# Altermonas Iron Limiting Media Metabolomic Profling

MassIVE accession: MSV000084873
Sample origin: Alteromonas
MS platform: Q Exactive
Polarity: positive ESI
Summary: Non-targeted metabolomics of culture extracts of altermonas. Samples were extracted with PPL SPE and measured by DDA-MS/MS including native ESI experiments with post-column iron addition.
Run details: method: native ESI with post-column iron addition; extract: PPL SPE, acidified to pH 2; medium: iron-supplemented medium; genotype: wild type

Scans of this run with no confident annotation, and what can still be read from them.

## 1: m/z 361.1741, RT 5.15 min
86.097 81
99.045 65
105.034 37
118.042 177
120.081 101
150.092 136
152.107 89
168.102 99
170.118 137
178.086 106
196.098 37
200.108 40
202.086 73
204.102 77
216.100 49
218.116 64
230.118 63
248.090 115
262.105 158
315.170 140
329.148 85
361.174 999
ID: C19H25N2O5+; most likely C19H24N2O5 as [M+H]+. No structure assigned. This scan alone may not settle the call. Confidence 0.70.
Assigned peaks: 86.097 = C5H12N+ | 99.045 = C5H7O2+ | 105.034 = C7H5O+ | 118.042 = C8H6O+• | 120.081 = C8H10N+ | 150.092 = C9H12NO+ | 152.107 = C9H14NO+ | 168.102 = C9H14NO2+ (C10H11NO3 lost) | 170.118 = C9H16NO2+ (C10H9NO3 lost) | 178.086 = C10H12NO2+ (C9H13NO3 lost) | 196.098 = C10H14NO3+ (C9H11NO2 lost) | 200.108 = C13H14NO+ (C6H11NO4 lost) | 202.086 = C12H12NO2+ (C7H13NO3 lost) | 204.102 = C12H14NO2+ (C7H11NO3 lost) | 230.118 = C14H16NO2+ (C5H9NO3 lost) | 315.170 = C18H23N2O3+ (CH2O2 lost) | 361.174 = C19H25N2O5+ (precursor)

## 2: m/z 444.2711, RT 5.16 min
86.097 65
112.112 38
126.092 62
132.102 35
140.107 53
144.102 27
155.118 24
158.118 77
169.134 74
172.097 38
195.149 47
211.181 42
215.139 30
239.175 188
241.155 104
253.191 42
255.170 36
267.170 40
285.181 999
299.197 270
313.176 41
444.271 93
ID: C21H38N3O7+; most likely C21H37N3O7 as [M+H]+. No structure assigned. Confidence 0.87.
Assigned peaks: 86.097 = C5H12N+ | 126.092 = C7H12NO+ | 140.107 = C8H14NO+ | 158.118 = C8H16NO2+ | 169.134 = C9H17N2O+ | 195.149 = C11H19N2O+ | 211.181 = C12H23N2O+ | 239.175 = C13H23N2O2+ | 241.155 = C12H21N2O3+ | 253.191 = C14H25N2O2+ (C7H13NO5 lost) | 267.170 = C14H23N2O3+ (C7H15NO4 lost) | 285.181 = C14H25N2O4+ (C7H13NO3 lost) | 299.197 = C15H27N2O4+ (C6H11NO3 lost) | 313.176 = C15H25N2O5+ (C6H13NO2 lost) | 444.271 = C21H38N3O7+ (precursor)

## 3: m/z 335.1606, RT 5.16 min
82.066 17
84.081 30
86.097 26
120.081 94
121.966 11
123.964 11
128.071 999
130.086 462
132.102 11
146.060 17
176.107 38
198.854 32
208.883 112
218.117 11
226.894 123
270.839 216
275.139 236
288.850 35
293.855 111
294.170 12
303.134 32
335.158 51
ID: C17H23N2O5+; most likely C17H22N2O5 as [M+H]+. No structure assigned. Likely class: Carboxylic acids and derivatives. Confidence 0.84.
Assigned peaks: 120.081 = C8H10N+ | 128.071 = C6H10NO2+ | 130.086 = C6H12NO2+ | 275.139 = C15H19N2O3+ (C2H4O2 lost) | 335.158 = C17H23N2O5+ (precursor)

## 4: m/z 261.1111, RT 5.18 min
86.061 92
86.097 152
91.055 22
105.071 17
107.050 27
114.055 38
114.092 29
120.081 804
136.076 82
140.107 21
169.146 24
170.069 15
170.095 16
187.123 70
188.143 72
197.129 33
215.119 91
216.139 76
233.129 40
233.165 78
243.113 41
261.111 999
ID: Small ions: 136.076 C8H10NO+, 120.081 C8H10N+, 86.097 C5H12N+, 86.061 C4H8NO+. Possible markers: 120.081 (phenylalanine immonium), 86.097 (leucine or isoleucine immonium). No formula scored well. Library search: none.

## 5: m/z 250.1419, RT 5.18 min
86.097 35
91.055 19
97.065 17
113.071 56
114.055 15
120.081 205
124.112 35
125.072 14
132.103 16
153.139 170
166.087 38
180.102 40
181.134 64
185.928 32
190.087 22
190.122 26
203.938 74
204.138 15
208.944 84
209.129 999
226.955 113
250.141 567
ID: Ion formula probably C12H21NNaO3+. This ion alone may not settle the call. Some main peaks are unassigned, so the spectrum may be mixed.

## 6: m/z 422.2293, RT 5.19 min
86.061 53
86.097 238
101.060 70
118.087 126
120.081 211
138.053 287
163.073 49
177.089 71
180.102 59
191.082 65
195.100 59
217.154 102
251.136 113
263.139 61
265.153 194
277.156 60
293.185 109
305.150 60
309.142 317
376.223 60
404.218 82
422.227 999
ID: Precursor loses H2O to 404.218, CH2O2 to 376.223. Small ions: 120.081 C8H10N+, 118.087 C5H12NO2+, 101.060 C5H9O2+, 86.097 C5H12N+, 86.061 C4H8NO+. Possible markers: 120.081 (phenylalanine immonium), 86.097 (leucine or isoleucine immonium). No formula scored well. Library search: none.

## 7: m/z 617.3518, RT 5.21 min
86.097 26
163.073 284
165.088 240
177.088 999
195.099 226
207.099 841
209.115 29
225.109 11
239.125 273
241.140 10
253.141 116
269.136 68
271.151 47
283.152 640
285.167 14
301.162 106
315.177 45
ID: Ion formula probably C23H45N12O8+. Confidence 0.60.
Assigned peaks: 163.073 = C6H7N6+ | 165.088 = C6H9N6+ | 177.088 = C7H9N6+ | 195.099 = C7H11N6O+ | 207.099 = C8H11N6O+ | 239.125 = C9H15N6O2+ | 269.136 = C10H17N6O3+
Chance of each structure for C23H44N12O8 [M+H]+: COCN(COC)c1nc(NCNc2nc(N(COC)COC)nc(N(COC)COC)n2)nc(N(COC)COC)n1 (21%) | not listed (79%)

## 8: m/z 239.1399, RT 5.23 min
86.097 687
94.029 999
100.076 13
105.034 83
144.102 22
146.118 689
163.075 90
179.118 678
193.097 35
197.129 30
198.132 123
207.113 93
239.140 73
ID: Ion formula probably C12H19N2O3+. Confidence 0.51.
Assigned peaks: 86.097 = C5H12N+ (C7H7NO3 lost) | 94.029 = C5H4NO+ (C7H15NO2 lost) | 105.034 = C7H5O+ (C5H14N2O2 lost) | 146.118 = C7H16NO2+ (C5H3NO lost) | 163.075 = C10H11O2+ (C2H8N2O lost) | 179.118 = C10H15N2O+ (C2H4O2 lost) | 207.113 = C11H15N2O2+ (CH4O lost) | 239.140 = C12H19N2O3+ (precursor)

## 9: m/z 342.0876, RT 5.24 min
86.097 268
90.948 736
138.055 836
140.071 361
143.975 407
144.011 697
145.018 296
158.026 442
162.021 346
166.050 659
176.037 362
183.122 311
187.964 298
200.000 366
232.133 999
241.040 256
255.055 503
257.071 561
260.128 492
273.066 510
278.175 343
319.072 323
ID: Probably not a sample metabolite as such: iron adduct ion, FeC13H22N2O5+. Confidence 0.80.

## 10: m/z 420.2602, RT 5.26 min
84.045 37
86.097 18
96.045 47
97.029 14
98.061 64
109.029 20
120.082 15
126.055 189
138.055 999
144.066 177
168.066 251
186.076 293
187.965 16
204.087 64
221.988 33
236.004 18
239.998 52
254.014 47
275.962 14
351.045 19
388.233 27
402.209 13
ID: C20H38NO8+; most likely C20H37NO8 as [M+H]+. No structure assigned. Confidence 0.72.
Assigned peaks: 96.045 = C5H6NO+ | 98.061 = C5H8NO+ | 126.055 = C6H8NO2+ | 138.055 = C7H8NO2+ | 144.066 = C6H10NO3+ | 168.066 = C8H10NO3+ | 186.076 = C8H12NO4+ | 204.087 = C8H14NO5+
Chance of each structure for C20H37NO8 [M+H]+: CC(=O)N(C(=O)CCCCCCCCCCCO)C1C(O)OC(CO)C(O)C1O (in silico) (12%) | CC(=O)NC1C(OCCCCCCCCCCCC(=O)O)OC(CO)C(O)C1O (in silico) (3%) | not listed (85%)

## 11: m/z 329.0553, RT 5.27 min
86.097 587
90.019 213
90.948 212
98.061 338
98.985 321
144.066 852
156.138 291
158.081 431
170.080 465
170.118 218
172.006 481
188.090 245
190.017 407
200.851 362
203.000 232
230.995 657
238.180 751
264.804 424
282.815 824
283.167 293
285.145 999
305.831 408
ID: Small ions: 158.081 C7H12NO3+, 144.066 C6H10NO3+, 98.061 C5H8NO+, 86.097 C5H12N+. Possible markers: 86.097 (leucine or isoleucine immonium). No formula scored well. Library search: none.

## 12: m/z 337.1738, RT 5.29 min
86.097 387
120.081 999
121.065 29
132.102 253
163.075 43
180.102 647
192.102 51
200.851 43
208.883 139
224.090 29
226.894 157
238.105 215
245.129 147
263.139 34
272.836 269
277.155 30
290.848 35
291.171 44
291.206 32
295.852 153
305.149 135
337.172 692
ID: C15H26N2NaO5+; most likely C15H26N2O5 as [M+Na]+. No structure assigned. Likely class: Carboxylic acids and derivatives. This scan alone may not settle the call. Confidence 0.93.
Assigned peaks: 86.097 = C5H12N+ | 120.081 = C8H10N+ | 132.102 = C6H14NO2+ | 163.075 = C10H11O2+ (C5H15N2NaO3 lost) | 180.102 = C10H14NO2+ (C5H12NNaO3 lost) | 192.102 = C11H14NO2+ (C4H12NNaO3 lost) | 238.105 = C10H17NNaO4+ (C5H9NO lost) | 245.129 = C14H17N2O2+ (CH9NaO3 lost) | 337.172 = C15H26N2NaO5+ (precursor)

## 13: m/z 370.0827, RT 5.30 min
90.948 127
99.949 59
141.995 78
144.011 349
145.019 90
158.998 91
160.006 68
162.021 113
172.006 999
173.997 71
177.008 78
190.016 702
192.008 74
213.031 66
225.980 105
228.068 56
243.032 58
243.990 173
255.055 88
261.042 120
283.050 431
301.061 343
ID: Probably not a sample metabolite as such: iron adduct ion, FeC14H22N2O6+. Confidence 0.86.

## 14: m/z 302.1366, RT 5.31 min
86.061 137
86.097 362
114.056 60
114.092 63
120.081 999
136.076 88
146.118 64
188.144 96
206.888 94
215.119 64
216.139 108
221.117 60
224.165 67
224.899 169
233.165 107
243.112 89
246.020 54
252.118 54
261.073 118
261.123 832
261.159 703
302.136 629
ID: Ion formula C15H21NNaO4+; adduct and structure open. This ion alone may not settle the call.

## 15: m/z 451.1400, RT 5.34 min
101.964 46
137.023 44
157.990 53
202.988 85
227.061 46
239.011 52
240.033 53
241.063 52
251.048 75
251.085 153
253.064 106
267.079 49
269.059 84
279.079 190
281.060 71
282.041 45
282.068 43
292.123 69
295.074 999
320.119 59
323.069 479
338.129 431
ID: No formula scored well. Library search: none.

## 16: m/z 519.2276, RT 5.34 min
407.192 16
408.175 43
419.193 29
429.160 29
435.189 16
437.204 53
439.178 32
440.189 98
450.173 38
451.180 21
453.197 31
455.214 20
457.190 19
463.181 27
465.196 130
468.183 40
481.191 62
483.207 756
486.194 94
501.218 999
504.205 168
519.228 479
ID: Precursor loses H2O to 501.218, 2 H2O to 483.207, 3 H2O to 465.196. Ranked ion formulas (unconfirmed): C20H39O15+, score 0.72. Top candidate: [M+H]+ of C20H38O15. Assuming C20H39O15+: peaks explained: 501.218 C20H37O14+, 483.207 C20H35O13+, 465.196 C20H33O12+, 437.204 C19H33O11+. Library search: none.

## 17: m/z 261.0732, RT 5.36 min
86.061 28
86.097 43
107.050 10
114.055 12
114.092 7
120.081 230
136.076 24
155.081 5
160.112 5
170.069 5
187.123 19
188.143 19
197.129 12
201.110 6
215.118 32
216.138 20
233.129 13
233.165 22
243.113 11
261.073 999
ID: Small ions: 114.055 C5H8NO2+, 86.061 C4H8NO+. Ranked ion formulas (unconfirmed): C10H17N2O2S2+, score 0.16. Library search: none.

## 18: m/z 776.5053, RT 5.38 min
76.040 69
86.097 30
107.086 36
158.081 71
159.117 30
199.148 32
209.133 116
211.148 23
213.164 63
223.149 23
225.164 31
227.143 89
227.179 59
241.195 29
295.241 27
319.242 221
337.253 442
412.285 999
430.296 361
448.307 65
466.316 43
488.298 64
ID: Small ions: 158.081 C7H12NO3+, 76.040 C2H6NO2+. No formula scored well. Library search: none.

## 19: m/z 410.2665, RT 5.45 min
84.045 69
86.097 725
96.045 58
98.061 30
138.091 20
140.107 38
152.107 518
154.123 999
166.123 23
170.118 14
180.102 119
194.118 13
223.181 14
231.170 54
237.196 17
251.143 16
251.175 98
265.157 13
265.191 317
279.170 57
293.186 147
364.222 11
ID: Ion formula probably C21H36N3O5+. This ion alone may not settle the call. Confidence 0.56.
Assigned peaks: 84.045 = C4H6NO+ | 86.097 = C5H12N+ | 96.045 = C5H6NO+ | 152.107 = C9H14NO+ | 154.123 = C9H16NO+ | 180.102 = C10H14NO2+ | 231.170 = C11H23N2O3+ (C10H13NO2 lost) | 251.175 = C14H23N2O2+ (C7H13NO3 lost) | 265.191 = C15H25N2O2+ (C6H11NO3 lost) | 279.170 = C15H23N2O3+ (C6H13NO2 lost) | 293.186 = C16H25N2O3+ (C5H11NO2 lost)

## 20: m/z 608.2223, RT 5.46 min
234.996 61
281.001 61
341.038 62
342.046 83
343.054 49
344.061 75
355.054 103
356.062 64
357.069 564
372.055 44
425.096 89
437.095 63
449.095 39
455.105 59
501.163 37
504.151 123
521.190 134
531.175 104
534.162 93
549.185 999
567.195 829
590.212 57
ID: Ranked ion formulas (unconfirmed): C29H35N3NaO10+, score 0.12. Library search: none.

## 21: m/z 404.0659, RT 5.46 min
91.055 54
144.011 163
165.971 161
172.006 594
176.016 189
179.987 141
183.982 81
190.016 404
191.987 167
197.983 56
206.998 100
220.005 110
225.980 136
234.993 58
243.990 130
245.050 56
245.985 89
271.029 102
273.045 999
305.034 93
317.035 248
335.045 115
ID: Probably not a sample metabolite as such: iron adduct ion, FeC17H20N2O6+. Confidence 0.81.

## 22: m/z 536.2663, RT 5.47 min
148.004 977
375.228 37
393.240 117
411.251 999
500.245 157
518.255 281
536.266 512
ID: Likely CC(CCC(=O)NCCS(=O)(=O)O)C1CCC2C3C(O)CC4CC(=O)CCC4(C)C3CC(O)C12C or a close isomer (C26H43NO7S, [M+Na]+). Confidence 0.80.
Assigned peaks: 411.251 = C24H36NaO4+ (C2H7NO3S lost) | 518.255 = C26H41NNaO6S+ (H2O lost) | 536.266 = C26H43NNaO7S+ (precursor)
Chance of each structure for C26H43NO7S [M+Na]+: CC(CCC(=O)NCCS(=O)(=O)O)C1CCC2C3C(O)CC4CC(=O)CCC4(C)C3CC(O)C12C (29%) | not listed (71%)
